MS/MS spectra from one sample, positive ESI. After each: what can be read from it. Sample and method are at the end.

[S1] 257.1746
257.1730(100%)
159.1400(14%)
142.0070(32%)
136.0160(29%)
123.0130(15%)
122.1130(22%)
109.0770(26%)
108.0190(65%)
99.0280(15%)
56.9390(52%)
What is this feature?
Unknown. Retention 3.6 min.

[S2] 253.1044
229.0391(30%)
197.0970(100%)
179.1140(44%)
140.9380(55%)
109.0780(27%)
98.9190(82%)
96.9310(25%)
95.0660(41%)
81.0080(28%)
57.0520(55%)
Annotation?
No confident match or formula. Retention 3.5 min.

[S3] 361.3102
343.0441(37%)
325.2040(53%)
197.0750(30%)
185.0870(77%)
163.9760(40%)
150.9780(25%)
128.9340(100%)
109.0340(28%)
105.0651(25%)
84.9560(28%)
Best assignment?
No confident match or formula. Retention 3.5 min.

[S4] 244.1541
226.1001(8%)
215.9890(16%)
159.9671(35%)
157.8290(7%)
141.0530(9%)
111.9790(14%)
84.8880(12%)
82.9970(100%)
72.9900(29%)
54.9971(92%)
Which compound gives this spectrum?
The ion is C12H22NO4+. This scan alone may not settle the call. Some main peaks are unassigned, so the spectrum may be mixed. Retention 3.6 min.

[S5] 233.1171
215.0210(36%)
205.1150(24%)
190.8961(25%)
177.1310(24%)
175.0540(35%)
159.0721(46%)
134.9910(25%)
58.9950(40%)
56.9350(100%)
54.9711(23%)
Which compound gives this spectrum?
Ion formula probably C14H17O3+. This ion alone may not settle the call. Some main peaks are unassigned, so the spectrum may be mixed. Retention 3.6 min.

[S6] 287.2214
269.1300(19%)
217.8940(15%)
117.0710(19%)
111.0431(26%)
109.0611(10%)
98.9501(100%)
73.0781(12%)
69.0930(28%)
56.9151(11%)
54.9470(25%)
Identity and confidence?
Ion formula probably C16H31O4+. Some main peaks are unassigned, so the spectrum may be mixed. Retention 3.6 min.

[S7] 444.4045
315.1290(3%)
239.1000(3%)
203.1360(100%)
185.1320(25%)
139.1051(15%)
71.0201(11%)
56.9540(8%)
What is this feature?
Ion formula probably C26H54NO4+. This scan alone may not settle the call. Some main peaks are unassigned, so the spectrum may be mixed. Retention 3.6 min.

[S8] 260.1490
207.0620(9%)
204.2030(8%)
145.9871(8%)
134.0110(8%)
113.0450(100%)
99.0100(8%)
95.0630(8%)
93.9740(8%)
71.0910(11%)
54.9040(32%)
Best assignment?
Ion formula probably C12H22NO5+. This scan alone may not settle the call. Retention 3.5 min.

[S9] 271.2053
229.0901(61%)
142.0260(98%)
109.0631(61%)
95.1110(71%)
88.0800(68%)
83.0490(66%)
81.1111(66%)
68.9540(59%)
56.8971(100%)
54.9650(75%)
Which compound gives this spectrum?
Ion formula probably C19H27O+. This spectrum alone may not be enough to confirm it. Some main peaks are unassigned, so the spectrum may be mixed. Retention 3.6 min.

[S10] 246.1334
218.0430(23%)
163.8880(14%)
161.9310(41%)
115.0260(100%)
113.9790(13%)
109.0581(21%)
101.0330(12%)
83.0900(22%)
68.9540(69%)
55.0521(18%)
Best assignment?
No confident match or formula. Retention 3.5 min.

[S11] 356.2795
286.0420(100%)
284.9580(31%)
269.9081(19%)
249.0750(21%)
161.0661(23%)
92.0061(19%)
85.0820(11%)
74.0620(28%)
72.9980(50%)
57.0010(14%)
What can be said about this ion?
Ion formula probably C20H38NO4+. This scan alone may not settle the call. Some main peaks are unassigned, so the spectrum may be mixed. Retention 3.6 min.

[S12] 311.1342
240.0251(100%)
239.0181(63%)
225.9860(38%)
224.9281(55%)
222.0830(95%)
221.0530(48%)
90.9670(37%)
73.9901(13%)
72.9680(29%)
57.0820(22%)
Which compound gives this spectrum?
Reads as siloxane background ion. This scan alone may not settle the call. Estimated probability 0.93. Retention 3.6 min.

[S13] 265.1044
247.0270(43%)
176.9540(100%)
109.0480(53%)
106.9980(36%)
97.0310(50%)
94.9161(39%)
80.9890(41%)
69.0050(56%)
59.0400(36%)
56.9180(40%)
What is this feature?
No annotation. Retention 3.4 min.

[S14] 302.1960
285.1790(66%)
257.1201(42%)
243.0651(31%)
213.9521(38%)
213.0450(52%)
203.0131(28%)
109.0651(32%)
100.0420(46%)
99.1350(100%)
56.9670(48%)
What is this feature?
Ion formula probably C15H28NO5+. Some main peaks are unassigned, so the spectrum may be mixed. Retention 3.5 min.

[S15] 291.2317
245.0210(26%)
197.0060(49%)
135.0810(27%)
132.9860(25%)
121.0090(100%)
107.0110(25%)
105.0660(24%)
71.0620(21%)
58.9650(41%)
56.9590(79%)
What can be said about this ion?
Ion formula probably C19H31O2+. Some main peaks are unassigned, so the spectrum may be mixed. Retention 3.5 min.

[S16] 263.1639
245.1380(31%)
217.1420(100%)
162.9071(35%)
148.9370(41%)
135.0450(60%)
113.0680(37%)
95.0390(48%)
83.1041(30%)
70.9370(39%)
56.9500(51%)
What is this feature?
Unassigned. Retention 3.6 min.

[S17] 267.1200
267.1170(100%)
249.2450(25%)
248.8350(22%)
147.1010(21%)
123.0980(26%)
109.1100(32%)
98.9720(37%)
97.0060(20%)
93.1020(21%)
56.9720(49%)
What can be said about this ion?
No confident match or formula. Retention 3.6 min.

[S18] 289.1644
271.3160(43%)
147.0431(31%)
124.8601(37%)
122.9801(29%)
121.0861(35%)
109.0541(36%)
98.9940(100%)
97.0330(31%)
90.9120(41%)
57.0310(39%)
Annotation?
Unknown. Retention 3.6 min.

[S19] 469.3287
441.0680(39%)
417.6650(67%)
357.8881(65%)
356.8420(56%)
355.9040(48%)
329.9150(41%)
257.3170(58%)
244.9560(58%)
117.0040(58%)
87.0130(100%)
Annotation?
Ion formula probably C28H46NaO4+. This ion alone may not settle the call. Some main peaks are unassigned, so the spectrum may be mixed. Retention 3.5 min.

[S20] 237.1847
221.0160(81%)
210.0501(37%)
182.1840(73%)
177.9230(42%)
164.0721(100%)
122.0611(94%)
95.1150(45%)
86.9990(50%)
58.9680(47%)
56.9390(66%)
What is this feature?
Ion formula probably C15H25O2+. Some main peaks are unassigned, so the spectrum may be mixed. Retention 3.6 min.

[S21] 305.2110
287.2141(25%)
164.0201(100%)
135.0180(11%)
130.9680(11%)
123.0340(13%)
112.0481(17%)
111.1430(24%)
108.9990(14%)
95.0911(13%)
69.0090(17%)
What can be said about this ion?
Ion formula probably C19H29O3+. This scan alone may not settle the call. Some main peaks are unassigned, so the spectrum may be mixed. Retention 3.5 min.

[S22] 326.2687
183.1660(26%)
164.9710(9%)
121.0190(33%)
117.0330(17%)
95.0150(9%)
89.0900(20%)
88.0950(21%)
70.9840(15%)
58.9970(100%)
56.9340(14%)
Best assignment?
Ion formula probably C19H36NO3+. This scan alone may not settle the call. Some main peaks are unassigned, so the spectrum may be mixed. Retention 3.6 min.

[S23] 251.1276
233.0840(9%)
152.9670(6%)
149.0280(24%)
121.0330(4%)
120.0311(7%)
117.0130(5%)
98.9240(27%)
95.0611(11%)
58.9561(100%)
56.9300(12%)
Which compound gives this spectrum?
The ion is C14H19O4+. This scan alone may not settle the call. Some main peaks are unassigned, so the spectrum may be mixed. Retention 3.5 min.

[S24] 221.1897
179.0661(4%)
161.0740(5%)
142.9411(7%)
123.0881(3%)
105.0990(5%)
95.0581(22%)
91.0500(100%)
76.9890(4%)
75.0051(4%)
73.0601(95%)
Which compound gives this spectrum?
Ion formula probably C15H25O+. This scan alone may not settle the call. Some main peaks are unassigned, so the spectrum may be mixed. Retention 3.6 min.

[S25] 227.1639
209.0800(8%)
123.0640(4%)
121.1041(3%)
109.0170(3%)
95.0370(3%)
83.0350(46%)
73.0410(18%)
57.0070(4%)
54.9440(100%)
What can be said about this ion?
The ion is C13H23O3+. This scan alone may not settle the call. Some main peaks are unassigned, so the spectrum may be mixed. Retention 3.5 min.

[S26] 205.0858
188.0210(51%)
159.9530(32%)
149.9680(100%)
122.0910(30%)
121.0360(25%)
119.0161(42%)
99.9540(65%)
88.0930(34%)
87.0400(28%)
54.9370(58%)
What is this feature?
Ion formula probably C12H13O3+. This scan alone may not settle the call. Some main peaks are unassigned, so the spectrum may be mixed. Retention 3.6 min.

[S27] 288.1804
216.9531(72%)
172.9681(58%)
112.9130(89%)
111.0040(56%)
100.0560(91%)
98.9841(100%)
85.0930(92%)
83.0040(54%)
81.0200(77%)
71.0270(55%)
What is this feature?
No annotation. Retention 3.6 min.

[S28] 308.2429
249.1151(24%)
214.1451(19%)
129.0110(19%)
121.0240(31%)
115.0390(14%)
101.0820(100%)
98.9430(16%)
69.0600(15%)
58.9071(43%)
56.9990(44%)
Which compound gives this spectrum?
Unassigned. Retention 3.6 min.

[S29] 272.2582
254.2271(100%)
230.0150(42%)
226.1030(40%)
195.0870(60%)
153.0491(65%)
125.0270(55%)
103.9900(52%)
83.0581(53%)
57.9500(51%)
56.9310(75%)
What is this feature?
Ion formula probably C16H34NO2+. Some main peaks are unassigned, so the spectrum may be mixed. Retention 3.6 min.

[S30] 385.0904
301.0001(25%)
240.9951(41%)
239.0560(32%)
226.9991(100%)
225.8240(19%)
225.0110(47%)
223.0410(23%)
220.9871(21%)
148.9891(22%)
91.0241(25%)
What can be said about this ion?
Reads as siloxane background ion. This scan alone may not settle the call. Estimated probability 0.93. Retention 3.5 min.

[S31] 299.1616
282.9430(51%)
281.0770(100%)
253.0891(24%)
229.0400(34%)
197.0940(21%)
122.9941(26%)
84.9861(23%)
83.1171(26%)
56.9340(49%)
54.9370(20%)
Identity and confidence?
Unassigned. Retention 3.5 min.

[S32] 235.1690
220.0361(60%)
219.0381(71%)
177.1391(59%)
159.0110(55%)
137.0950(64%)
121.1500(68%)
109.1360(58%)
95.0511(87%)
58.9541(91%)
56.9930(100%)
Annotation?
Ion formula probably C15H23O2+. Some main peaks are unassigned, so the spectrum may be mixed. Retention 3.6 min.

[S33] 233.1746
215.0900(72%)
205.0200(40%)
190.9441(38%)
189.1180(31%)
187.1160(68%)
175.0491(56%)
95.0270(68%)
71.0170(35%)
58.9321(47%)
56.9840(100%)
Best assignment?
No annotation. Retention 3.6 min.

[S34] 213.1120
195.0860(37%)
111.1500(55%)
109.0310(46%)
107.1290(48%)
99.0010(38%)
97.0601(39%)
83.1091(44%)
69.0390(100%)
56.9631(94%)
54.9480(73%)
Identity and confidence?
Ion formula probably C11H17O4+. This ion alone may not settle the call. Some main peaks are unassigned, so the spectrum may be mixed. Retention 3.6 min.

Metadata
Sample origin: Homo sapiens
Acquired on: Orbitrap Eclipse
Material: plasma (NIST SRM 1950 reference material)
Method: MS/MS in quadrupole linear ion trap
Study: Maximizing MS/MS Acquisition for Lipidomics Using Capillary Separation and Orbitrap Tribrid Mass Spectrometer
